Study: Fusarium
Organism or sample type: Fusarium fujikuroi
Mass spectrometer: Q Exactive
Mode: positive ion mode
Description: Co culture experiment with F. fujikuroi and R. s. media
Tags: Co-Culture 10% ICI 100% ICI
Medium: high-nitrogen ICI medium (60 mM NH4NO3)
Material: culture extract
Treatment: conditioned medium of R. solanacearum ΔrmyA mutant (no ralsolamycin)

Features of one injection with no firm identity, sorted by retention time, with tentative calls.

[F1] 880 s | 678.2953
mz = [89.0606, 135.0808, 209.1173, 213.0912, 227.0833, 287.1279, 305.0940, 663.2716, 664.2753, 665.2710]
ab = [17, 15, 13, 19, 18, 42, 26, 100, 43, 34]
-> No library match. No formula scored well. Small ions: 89.0606 C4H9O2+.

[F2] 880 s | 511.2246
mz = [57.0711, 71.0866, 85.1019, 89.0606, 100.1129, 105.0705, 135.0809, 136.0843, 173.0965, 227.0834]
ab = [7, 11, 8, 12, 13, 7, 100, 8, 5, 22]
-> Likely formula C30H35ClO5 ([M+H]+, ion C30H36ClO5+). Class: Benzene and substituted derivatives.
Fragment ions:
- 57.0711: C4H9+
- 71.0866: C5H11+
- 85.1019: C6H13+
- 105.0705: C8H9+
- 135.0809: C9H11O+
- 173.0965: C12H13O+
- 227.0834: C12H16ClO2+

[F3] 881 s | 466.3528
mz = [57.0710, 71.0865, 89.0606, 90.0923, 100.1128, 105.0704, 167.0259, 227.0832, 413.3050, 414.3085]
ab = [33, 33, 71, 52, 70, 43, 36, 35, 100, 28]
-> Best ion formula, uncertain: C27H48NO5+. Class: Steroids and steroid derivatives.
Fragment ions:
- 57.0710: C4H9+
- 71.0865: C5H11+
- 105.0704: C8H9+
- 413.3050: C27H41O3+ (loss of 2 H2O + NH3)

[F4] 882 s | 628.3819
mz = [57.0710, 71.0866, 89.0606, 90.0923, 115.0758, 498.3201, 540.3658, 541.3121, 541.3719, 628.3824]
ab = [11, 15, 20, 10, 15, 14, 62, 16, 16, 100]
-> Best ion formula, uncertain: C34H55NNaO8+. This ion alone may not settle the call.
Fragment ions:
- 57.0710: C4H9+
- 71.0866: C5H11+
- 90.0923: C4H12NO+
- 115.0758: C6H11O2+
- 498.3201: C28H45NNaO5+ (loss of C6H10O3)
- 628.3824: C34H55NNaO8+ (precursor)

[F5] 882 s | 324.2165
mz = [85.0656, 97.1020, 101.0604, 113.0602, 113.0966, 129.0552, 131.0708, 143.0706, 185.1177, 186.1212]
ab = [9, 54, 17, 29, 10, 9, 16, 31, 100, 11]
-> Likely formula C18H26O4 ([M+NH4]+, ion C18H30NO4+).
Fragment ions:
- 85.0656: C5H9O+
- 97.1020: C7H13+
- 101.0604: C5H9O2+
- 113.0602: C6H9O2+
- 113.0966: C7H13O+
- 129.0552: C6H9O3+ (loss of C12H21NO)
- 131.0708: C6H11O3+ (loss of C12H19NO)
- 185.1177: C10H17O3+ (loss of C8H13NO)

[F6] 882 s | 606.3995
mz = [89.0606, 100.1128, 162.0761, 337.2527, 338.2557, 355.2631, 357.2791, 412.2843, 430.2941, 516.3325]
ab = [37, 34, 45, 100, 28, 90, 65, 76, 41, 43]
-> Best ion formula, uncertain: C34H56NO8+.
Fragment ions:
- 100.1128: C6H14N+
- 162.0761: C6H12NO4+
- 337.2527: C24H33O+
- 355.2631: C24H35O2+
- 357.2791: C24H37O2+
- 412.2843: C26H38NO3+ (loss of C8H18O5)
- 516.3325: C30H46NO6+ (loss of C4H10O2)

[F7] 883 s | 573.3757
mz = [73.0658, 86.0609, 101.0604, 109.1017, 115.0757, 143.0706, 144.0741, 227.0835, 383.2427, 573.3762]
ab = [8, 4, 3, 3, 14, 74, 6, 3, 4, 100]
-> Likely formula C32H54O7 ([M+Na]+, ion C32H54NaO7+). This ion alone may not settle the call.
Fragment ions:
- 73.0658: C4H9O+
- 101.0604: C5H9O2+
- 109.1017: C8H13+
- 115.0757: C6H11O2+
- 573.3762: C32H54NaO7+ (precursor)

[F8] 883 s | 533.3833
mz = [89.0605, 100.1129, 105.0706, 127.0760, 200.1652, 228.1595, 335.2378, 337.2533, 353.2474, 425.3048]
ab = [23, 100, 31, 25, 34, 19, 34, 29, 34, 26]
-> Ion formula C32H53O6+; adduct and structure open. Much of the strong signal is not assigned to this ion.

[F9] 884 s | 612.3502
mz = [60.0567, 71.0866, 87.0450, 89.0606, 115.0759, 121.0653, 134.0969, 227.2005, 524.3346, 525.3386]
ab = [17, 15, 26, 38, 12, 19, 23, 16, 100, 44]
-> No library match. Tentative formulas, best first: C33H51NNaO8+, score 0.10. Small ions: 134.0969 C9H12N+, 89.0606 C4H9O2+, 87.0450 C4H7O2+, 71.0866 C5H11+.

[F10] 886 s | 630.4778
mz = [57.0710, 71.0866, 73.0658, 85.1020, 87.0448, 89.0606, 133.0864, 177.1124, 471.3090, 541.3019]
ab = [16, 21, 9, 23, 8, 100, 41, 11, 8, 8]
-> Tentatively CCCCCCCCCCCOCCOCCOCCOCCOCCOCCOCCOCCOCCOCCO or a related isomer (C31H64O11, [M+NH4]+). Class: Organooxygen compounds.
Possible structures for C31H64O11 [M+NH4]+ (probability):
- CCCCCCCCCCCOCCOCCOCCOCCOCCOCCOCCOCCOCCOCCO (0.59)
- other (0.41)
Fragment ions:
- 57.0710: C4H9+
- 71.0866: C5H11+
- 73.0658: C4H9O+
- 85.1020: C6H13+
- 87.0448: C4H7O2+
- 89.0606: C4H9O2+
- 133.0864: C6H13O3+
- 177.1124: C8H17O4+

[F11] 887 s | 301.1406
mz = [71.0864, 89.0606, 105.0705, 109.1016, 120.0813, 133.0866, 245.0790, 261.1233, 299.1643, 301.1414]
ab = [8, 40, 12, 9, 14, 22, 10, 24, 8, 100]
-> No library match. No formula scored well. Neutral losses: C4H8 to 245.0790. Small ions: 120.0813 C8H10N+, 109.1016 C8H13+, 105.0705 C8H9+, 89.0606 C4H9O2+, 71.0864 C5H11+.

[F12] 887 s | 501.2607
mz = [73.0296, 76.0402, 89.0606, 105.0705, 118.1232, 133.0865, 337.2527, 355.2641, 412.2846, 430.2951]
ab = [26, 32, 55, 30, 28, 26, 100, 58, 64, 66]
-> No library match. No formula scored well. Small ions: 118.1232 C6H16NO+, 105.0705 C8H9+, 89.0606 C4H9O2+, 76.0402 C2H6NO2+, 73.0296 C3H5O2+.

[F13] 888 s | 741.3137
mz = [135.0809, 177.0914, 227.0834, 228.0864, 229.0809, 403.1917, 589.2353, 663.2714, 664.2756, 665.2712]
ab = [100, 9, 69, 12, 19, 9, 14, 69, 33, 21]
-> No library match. No formula scored well. Neutral losses: C6H6 to 663.2714.

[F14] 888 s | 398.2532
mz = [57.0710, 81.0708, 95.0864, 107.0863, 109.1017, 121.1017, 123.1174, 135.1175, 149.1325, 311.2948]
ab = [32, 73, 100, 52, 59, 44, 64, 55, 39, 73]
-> Best ion formula, uncertain: C21H36NO6+.
Fragment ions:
- 57.0710: C4H9+
- 81.0708: C6H9+
- 95.0864: C7H11+
- 107.0863: C8H11+
- 109.1017: C8H13+
- 121.1017: C9H13+
- 123.1174: C9H15+
- 135.1175: C10H15+
- 149.1325: C11H17+

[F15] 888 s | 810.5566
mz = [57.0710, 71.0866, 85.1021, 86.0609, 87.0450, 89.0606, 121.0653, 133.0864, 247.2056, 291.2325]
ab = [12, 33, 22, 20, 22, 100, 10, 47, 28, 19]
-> Tentatively CCCCCCCCCc1ccc(OCCOCCOCCOCCOCCOCCOCCOCCOCCOCCOCCOCCOCCO)cc1 or a related isomer (C41H76O14, [M+NH4]+).
Possible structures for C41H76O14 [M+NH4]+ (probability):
- CCCCCCCCCc1ccc(OCCOCCOCCOCCOCCOCCOCCOCCOCCOCCOCCOCCOCCO)cc1 (0.23)
- CCCCCCC(C)(C)c1ccc(OCCOCCOCCOCCOCCOCCOCCOCCOCCOCCOCCOCCOCCO)cc1 (0.05)
- CCC(C)CCC(CC)c1ccc(OCCOCCOCCOCCOCCOCCOCCOCCOCCOCCOCCOCCOCCO)cc1 (0.05)
- CCCCCC(C)(CC)c1ccc(OCCOCCOCCOCCOCCOCCOCCOCCOCCOCCOCCOCCOCCO)cc1 (0.03)
- other (0.64)
Fragment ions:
- 57.0710: C4H9+
- 71.0866: C5H11+
- 85.1021: C6H13+
- 87.0450: C4H7O2+
- 89.0606: C4H9O2+
- 121.0653: C8H9O+
- 133.0864: C6H13O3+
- 247.2056: C17H27O+
- 291.2325: C19H31O2+
